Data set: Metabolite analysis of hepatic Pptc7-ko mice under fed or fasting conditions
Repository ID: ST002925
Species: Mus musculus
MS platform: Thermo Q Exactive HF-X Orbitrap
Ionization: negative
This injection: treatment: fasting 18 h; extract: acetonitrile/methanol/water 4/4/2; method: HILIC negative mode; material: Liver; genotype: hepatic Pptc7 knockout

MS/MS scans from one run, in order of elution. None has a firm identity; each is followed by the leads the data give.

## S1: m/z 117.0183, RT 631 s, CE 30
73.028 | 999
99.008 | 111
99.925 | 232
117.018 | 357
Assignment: Likely Succinic acid, O=C(O)CCC(=O)O (C4H6O4, [M-H]-). Estimated probability 0.72.
Peaks:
- m/z 117.018 C4H5O4- precursor
- m/z 99.008 C4H3O3-
- m/z 73.028 C3H5O2-
Candidates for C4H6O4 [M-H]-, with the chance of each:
- Succinic acid, O=C(O)CCC(=O)O 72%
- something else 28%

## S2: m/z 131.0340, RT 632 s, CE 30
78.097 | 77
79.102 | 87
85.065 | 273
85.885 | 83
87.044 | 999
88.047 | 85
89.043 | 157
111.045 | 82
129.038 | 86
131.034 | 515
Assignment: The ion is C5H7O4-. A better scan would help confirm this. Estimated probability 0.98. The spectrum may be mixed.
Peaks:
- m/z 131.034 C5H7O4- precursor
- m/z 87.044 C4H7O2-

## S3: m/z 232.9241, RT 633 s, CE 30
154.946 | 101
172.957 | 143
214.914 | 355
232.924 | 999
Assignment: Likely inorganic or metal-containing ion. Estimated probability 0.80.

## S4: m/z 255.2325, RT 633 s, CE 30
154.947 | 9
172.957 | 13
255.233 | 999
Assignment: Tentative composition C16H31O2-. May be an in-source fragment.

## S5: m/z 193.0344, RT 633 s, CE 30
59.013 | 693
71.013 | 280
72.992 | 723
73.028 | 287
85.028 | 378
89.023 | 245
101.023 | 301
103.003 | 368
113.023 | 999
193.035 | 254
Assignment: Tentatively 2,3,4,5-tetrahydroxy-6-oxohexanoic acid, O=CC(O)C(O)C(O)C(O)C(=O)O or a related isomer (C6H10O7, [M-H]-). Estimated probability 0.63.
Peaks:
- m/z 193.035 C6H9O7- precursor
- m/z 113.023 C5H5O3-
- m/z 103.003 C3H3O4-
- m/z 101.023 C4H5O3-
- m/z 89.023 C3H5O3-
- m/z 85.028 C4H5O2-
- m/z 73.028 C3H5O2-
- m/z 72.992 C2HO3-
- m/z 71.013 C3H3O2-
- m/z 59.013 C2H3O2-
Candidates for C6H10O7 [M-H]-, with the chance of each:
- 2,3,4,5-tetrahydroxy-6-oxohexanoic acid, O=CC(O)C(O)C(O)C(O)C(=O)O 63%
- Glucuronic acid, O=C(O)C1OC(O)C(O)C(O)C1O 15%
- 2,3,4-trihydroxy-3-(hydroxymethyl)-5-oxopentanoic acid, O=CC(O)C(O)(CO)C(O)C(=O)O 4%
- something else 18%

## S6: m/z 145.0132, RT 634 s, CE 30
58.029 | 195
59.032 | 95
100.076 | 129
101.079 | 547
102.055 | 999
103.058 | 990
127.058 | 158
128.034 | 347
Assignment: Tentative composition C5H5O5-. A better scan would help confirm this. Some main peaks are unassigned, so the spectrum may be mixed. The spectrum may be mixed.

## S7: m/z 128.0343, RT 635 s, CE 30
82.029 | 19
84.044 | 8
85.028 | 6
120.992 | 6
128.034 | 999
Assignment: Tentative composition C5H6NO3-. A better scan would help confirm this. Estimated probability 0.88.
Peaks:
- m/z 128.034 C5H6NO3- precursor
- m/z 85.028 C4H5O2-
- m/z 84.044 C4H6NO-
- m/z 82.029 C4H4NO-

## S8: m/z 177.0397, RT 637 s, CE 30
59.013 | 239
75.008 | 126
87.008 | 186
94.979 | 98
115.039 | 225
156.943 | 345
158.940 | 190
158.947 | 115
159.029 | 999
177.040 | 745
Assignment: Tentative composition C6H9O6-. Another ion of the same compound would help confirm this. Estimated probability 0.62.
Peaks:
- m/z 177.040 C6H9O6- precursor
- m/z 159.029 C6H7O5-
- m/z 115.039 C5H7O3-
- m/z 87.008 C3H3O3-
- m/z 75.008 C2H3O3-
- m/z 59.013 C2H3O2-

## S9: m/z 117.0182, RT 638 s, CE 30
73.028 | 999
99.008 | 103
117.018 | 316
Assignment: Likely Succinic acid, O=C(O)CCC(=O)O (C4H6O4, [M-H]-). Estimated probability 0.72.
Peaks:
- m/z 117.018 C4H5O4- precursor
- m/z 99.008 C4H3O3-
- m/z 73.028 C3H5O2-
Candidates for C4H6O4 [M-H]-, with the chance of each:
- Succinic acid, O=C(O)CCC(=O)O 72%
- something else 28%

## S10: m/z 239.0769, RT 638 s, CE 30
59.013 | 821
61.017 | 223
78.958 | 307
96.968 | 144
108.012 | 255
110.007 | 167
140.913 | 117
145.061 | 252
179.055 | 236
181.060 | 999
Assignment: The ion is C8H15O8-. Some main peaks are unassigned, so the spectrum may be mixed.

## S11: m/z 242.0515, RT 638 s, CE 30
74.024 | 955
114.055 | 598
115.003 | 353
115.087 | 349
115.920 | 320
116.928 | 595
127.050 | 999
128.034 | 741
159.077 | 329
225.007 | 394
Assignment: Formula: undetermined. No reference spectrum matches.

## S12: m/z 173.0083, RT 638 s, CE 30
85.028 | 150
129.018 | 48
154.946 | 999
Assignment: The ion is C6H5O6-. A better scan would help confirm this. Some main peaks are unassigned, so the spectrum may be mixed. The spectrum may be mixed.

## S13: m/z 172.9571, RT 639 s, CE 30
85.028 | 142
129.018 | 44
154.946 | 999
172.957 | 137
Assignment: Likely inorganic or metal-containing ion. Estimated probability 0.80.

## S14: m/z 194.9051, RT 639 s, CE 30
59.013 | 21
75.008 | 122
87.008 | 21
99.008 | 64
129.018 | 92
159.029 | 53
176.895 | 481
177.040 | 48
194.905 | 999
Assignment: Likely inorganic or metal-containing ion. A better scan would help confirm this. Estimated probability 0.78.

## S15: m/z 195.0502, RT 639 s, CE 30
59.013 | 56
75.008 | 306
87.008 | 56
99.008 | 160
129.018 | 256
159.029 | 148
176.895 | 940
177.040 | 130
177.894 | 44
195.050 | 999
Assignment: [M-H]- of C6H12O7; probably Gluconic acid, O=C(O)C(O)C(O)C(O)C(O)CO or a near isomer. Estimated probability 0.83. The spectrum may be mixed.
Peaks:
- m/z 195.050 C6H11O7- precursor
- m/z 177.040 C6H9O6-
- m/z 159.029 C6H7O5-
- m/z 129.018 C5H5O4-
- m/z 99.008 C4H3O3-
- m/z 87.008 C3H3O3-
- m/z 75.008 C2H3O3-
- m/z 59.013 C2H3O2-
Candidates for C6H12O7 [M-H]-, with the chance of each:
- Gluconic acid, O=C(O)C(O)C(O)C(O)C(O)CO 83%
- something else 17%

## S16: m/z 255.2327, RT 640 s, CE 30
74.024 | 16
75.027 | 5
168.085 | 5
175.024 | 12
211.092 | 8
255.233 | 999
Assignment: The ion is C16H31O2-.

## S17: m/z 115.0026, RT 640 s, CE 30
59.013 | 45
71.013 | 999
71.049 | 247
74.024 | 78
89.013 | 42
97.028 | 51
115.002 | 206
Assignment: Mass differences fit CO2 to 71.013. Formula: undetermined. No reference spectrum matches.

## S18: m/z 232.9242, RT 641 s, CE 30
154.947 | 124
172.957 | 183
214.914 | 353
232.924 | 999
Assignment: Likely inorganic or metal-containing ion. Estimated probability 0.80.

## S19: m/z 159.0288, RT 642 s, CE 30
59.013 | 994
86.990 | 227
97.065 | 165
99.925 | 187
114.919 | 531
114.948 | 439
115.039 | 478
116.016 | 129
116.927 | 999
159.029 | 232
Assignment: The ion is C6H7O5-.

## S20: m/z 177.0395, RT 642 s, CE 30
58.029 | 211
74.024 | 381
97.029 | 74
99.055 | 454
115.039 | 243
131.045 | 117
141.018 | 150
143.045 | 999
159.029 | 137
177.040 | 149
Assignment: Tentative composition C6H9O6-. A better scan would help confirm this. Some main peaks are unassigned, so the spectrum may be mixed. The spectrum may be mixed.

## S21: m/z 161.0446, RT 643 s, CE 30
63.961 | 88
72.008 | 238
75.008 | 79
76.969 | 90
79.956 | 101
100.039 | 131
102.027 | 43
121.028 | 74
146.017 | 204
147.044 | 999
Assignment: The ion is C6H9O5-. A better scan would help confirm this. Some main peaks are unassigned, so the spectrum may be mixed.

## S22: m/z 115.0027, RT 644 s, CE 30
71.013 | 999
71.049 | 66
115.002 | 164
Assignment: Likely Fumaric acid, O=C(O)C=CC(=O)O (C4H4O4, [M-H]-). Estimated probability 0.81.
Peaks:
- m/z 115.002 C4H3O4- precursor
- m/z 71.013 C3H3O2-
Candidates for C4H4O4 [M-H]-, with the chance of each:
- Fumaric acid, O=C(O)C=CC(=O)O 81%
- something else 19%

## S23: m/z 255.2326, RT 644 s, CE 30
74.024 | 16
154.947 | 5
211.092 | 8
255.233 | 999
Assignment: Tentative composition C16H31O2-. A better scan would help confirm this.

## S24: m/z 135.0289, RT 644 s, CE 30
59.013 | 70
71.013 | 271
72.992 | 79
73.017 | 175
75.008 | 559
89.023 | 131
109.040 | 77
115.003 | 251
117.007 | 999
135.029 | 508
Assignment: The ion is C4H7O5-. The spectrum may be mixed.

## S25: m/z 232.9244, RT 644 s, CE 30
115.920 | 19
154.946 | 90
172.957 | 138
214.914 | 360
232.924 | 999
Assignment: Likely inorganic or metal-containing ion. Estimated probability 0.80.

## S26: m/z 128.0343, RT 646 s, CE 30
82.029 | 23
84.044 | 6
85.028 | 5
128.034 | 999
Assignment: Tentative composition C5H6NO3-. A better scan would help confirm this. Estimated probability 0.89.
Peaks:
- m/z 128.034 C5H6NO3- precursor
- m/z 85.028 C4H5O2-
- m/z 84.044 C4H6NO-
- m/z 82.029 C4H4NO-

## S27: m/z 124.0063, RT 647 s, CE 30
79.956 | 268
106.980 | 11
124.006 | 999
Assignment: Likely inorganic or metal-containing ion. Estimated probability 0.80.

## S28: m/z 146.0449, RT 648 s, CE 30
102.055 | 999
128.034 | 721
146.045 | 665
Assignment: Likely glutamic acid, NC(CCC(=O)O)C(=O)O (C5H9NO4, [M-H]-). Estimated probability 0.90.
Peaks:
- m/z 146.045 C5H8NO4- precursor
- m/z 128.034 C5H6NO3-
- m/z 102.055 C4H8NO2-
Candidates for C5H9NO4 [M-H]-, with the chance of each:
- glutamic acid, NC(CCC(=O)O)C(=O)O 90%
- something else 10%

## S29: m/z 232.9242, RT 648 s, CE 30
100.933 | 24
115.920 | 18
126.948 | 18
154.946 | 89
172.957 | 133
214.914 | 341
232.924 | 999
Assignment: Likely inorganic or metal-containing ion. Estimated probability 0.80.

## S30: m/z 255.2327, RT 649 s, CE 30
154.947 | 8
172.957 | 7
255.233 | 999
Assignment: Tentative composition C16H31O2-.
